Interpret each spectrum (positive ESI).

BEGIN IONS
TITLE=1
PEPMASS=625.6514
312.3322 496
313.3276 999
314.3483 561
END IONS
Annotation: Ion formula probably C40H83N2O2+. What was isolated is the M+2 isotope of that ion. tR 38.9 min.

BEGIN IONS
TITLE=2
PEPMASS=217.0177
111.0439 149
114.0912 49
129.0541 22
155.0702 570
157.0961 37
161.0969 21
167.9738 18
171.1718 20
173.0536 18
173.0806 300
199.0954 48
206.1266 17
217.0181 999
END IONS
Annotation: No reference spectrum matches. No confident formula. Low-mass fragments fit 111.0439 C6H7O2+. tR 38.8 min.

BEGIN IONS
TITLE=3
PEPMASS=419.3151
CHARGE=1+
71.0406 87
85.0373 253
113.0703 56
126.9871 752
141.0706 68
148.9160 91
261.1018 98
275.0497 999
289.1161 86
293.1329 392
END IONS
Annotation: Ion formula probably C26H43O4+. This scan alone may not settle the call. Some main peaks are unassigned, so the spectrum may be mixed. tR 38.5 min.

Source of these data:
Sample origin: Homo sapiens
Acquired on: LTQ Orbitrap Velos
This injection: treatment: mock infection; method: lipidomics, positive mode; time: 0 hours; material: Calu-3 2B4 cells
Dataset: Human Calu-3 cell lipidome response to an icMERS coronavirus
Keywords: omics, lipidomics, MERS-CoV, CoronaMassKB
